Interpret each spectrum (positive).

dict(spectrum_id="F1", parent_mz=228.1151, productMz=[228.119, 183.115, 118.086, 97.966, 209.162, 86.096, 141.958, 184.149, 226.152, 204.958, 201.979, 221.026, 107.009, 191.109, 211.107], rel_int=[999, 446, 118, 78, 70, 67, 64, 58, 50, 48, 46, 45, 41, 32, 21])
Fragments with one fitting formula: 86.096 C5H12N+. No formula scored well. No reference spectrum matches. It comes off at 1.1 min.

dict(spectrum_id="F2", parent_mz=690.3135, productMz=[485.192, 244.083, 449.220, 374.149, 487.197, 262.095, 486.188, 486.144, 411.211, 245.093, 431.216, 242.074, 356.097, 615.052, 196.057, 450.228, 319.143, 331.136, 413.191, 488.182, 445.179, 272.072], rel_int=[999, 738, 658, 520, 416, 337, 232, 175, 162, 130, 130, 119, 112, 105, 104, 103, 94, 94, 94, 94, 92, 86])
Formula candidates: C35H48NO13+ (93% of fragment height). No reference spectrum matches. It comes off at 1.0 min.

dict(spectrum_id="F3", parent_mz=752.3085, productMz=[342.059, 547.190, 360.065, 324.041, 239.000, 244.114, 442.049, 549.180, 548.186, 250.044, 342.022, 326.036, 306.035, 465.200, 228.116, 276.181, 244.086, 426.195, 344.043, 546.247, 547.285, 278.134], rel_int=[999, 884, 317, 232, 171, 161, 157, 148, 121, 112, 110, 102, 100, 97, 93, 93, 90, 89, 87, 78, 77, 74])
Formula candidates: C36H50NO16+ (100% of fragment height); C43H46NO11+ (100% of fragment height). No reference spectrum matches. It comes off at 1.0 min.

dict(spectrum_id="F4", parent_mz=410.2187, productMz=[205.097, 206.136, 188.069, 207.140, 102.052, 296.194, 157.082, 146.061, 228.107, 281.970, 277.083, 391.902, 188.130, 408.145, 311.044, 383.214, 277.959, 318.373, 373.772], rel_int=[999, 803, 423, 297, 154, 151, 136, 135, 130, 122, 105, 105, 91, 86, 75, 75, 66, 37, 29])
No formula scored well. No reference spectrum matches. It comes off at 1.1 min.

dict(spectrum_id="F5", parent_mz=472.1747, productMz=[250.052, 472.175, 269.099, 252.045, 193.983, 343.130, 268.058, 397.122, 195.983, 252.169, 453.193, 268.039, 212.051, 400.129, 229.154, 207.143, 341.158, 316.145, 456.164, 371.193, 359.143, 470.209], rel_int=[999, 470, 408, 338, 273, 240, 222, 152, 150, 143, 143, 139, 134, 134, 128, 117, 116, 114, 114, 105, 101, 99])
Losses from the precursor: C5H7NO3 to 343.130, C8H13NO5 to 269.099. No formula scored well. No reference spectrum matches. It comes off at 1.0 min.

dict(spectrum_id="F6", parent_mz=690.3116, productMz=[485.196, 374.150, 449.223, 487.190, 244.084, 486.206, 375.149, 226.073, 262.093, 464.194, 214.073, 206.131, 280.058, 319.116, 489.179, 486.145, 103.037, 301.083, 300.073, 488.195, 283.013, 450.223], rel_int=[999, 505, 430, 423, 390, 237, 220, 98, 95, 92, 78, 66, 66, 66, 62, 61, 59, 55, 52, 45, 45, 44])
Fragments with one fitting formula: 103.037 C4H7O3+. Formula candidates: C28H53NO16P+ (100% of fragment height). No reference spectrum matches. It comes off at 0.9 min.

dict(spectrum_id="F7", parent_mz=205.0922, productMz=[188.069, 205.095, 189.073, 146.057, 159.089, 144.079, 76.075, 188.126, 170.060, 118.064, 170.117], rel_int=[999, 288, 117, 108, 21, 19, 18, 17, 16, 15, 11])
Formula candidates: C9H12F3N2+ (39% of fragment height); C9H14N2NaO2+ (73% of fragment height). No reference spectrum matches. It comes off at 1.1 min.

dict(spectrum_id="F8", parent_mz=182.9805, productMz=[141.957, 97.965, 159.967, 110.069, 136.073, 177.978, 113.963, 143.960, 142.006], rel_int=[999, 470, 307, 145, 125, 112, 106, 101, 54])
Reads as inorganic or metal-containing ion. It comes off at 1.2 min.

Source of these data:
Sample origin: Homo sapiens
Instrument: maXis
Preparation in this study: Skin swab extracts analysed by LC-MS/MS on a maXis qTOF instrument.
Material: skin swab extract
Project: skin swabs
Tags: skin swabs, lesions
MassIVE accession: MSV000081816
